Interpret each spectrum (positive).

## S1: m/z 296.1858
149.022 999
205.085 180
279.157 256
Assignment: [M+NH4]+ of C16H22O4; probably Dibutyl phthalate, CCCCOC(=O)c1ccccc1C(=O)OCCCC or a near isomer. Class: Benzene and substituted derivatives. Retention 6 s.
Chance of each structure for C16H22O4 [M+NH4]+: 0.45 Dibutyl phthalate, CCCCOC(=O)c1ccccc1C(=O)OCCCC; 0.03 Diisobutyl phthalate, CC(C)COC(=O)c1ccccc1C(=O)OCC(C)C; 0.52 other
Peaks: 149.022: C8H5O3+; 279.157: C16H23O4+ (loss of NH3)

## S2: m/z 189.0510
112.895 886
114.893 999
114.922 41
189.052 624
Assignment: Best ion formula, uncertain: C7H13N2S2+. Much of the strong signal is not assigned to this ion. Retention 23 s.

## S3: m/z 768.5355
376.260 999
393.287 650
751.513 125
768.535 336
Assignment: Tentatively CC(C)(C)C(=O)Nc1cc(NC(=O)C(C)(C)C)cc(NC(=O)C(C)(C)C)c1 (C21H33N3O3, [2M+NH4]+). This ion alone may not settle the call. Retention 45 s.
Peaks: 751.513: C42H67N6O6+ (loss of NH3); 768.535: C42H70N7O6+ (precursor)

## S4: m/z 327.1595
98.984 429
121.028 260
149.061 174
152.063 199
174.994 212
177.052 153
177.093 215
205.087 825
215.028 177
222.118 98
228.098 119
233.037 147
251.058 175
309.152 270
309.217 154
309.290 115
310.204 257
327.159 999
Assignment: Ion formula C20H23O4+; adduct and structure open. This scan alone may not settle the call. Retention 52 s.

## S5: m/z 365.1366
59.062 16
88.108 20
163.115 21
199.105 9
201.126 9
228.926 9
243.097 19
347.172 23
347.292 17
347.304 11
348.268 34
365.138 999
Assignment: Best ion formula, uncertain: C20H22NaO5+. This ion alone may not settle the call. Retention 63 s.

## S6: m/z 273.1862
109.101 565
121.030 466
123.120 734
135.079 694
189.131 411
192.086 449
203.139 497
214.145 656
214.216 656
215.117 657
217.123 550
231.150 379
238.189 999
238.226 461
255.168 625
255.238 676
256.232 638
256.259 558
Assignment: Mass differences fit C4H8 to 217.123. By mass alone: 109.101 C8H13+. Retention 64 s.

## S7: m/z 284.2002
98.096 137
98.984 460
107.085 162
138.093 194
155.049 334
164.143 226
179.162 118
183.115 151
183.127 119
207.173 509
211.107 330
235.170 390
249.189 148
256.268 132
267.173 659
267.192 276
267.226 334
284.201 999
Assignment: Best ion formula, uncertain: C19H26NO+. Retention 64 s.

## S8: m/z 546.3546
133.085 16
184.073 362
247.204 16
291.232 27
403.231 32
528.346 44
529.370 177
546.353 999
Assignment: Tentatively the lipid LPC 20:3 (C28H52NO7P, [M+H]+). This scan alone may not settle the call. Retention 86 s.
Peaks: 184.073: C5H15NO4P+; 247.204: C17H27O+; 291.232: C19H31O2+; 528.346: C28H51NO6P+ (loss of H2O); 546.353: C28H53NO7P+ (precursor)

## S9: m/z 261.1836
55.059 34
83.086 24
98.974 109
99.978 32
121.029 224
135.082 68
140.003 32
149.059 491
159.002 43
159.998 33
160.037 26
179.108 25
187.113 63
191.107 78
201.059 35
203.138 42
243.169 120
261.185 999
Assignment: Candidate ion formulas, none certain: C17H25O2+, score 0.89. Under C17H25O2+: fragments: 191.107 C12H15O2+, 187.113 C13H15O+, 149.059 C9H9O2+, 121.029 C7H5O2+, 83.086 C6H11+. Retention 89 s.

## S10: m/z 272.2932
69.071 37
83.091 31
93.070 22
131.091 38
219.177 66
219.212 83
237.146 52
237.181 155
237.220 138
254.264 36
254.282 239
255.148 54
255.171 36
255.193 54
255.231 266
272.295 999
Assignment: Mass differences fit H2O to 254.282. Retention 100 s.

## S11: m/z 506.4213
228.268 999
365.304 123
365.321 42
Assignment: Best ion formula, uncertain: C31H56NO4+. Retention 111 s.
Peaks: 228.268: C15H34N+; 365.304: C23H41O3+

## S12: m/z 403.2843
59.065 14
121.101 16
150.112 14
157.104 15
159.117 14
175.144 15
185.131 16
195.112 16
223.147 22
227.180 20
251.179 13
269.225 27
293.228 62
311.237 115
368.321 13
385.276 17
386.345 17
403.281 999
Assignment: Best ion formula, uncertain: C25H39O4+. Retention 129 s.
Peaks: 121.101: C9H13+; 159.117: C12H15+; 227.180: C17H23+; 269.225: C20H29+; 293.228: C22H29+; 311.237: C22H31O+ (loss of C3H8O3); 385.276: C25H37O3+ (loss of H2O); 403.281: C25H39O4+ (precursor)

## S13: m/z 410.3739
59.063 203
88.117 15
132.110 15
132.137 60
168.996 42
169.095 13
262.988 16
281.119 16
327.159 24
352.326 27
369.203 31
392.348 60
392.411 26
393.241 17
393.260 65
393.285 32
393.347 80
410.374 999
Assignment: Mass differences fit NH3 to 393.347. By mass alone: 132.137 C7H18NO+. Retention 129 s.

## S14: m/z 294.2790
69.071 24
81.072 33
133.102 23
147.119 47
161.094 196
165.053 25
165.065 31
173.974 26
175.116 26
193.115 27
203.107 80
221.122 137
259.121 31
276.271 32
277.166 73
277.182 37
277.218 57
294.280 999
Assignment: Best ion formula, uncertain: C19H36NO+. Retention 133 s.

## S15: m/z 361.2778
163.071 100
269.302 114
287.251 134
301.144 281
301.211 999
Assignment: Candidate ion formulas, none certain: C17H37N4O4+, score 0.26. Retention 133 s.

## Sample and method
Organism or sample type: Mus musculus
This injection: treatment: high-fat diet plus streptozotocin; time: 16 weeks of age; strain: C57BL/6; material: dorsal root ganglia
Study: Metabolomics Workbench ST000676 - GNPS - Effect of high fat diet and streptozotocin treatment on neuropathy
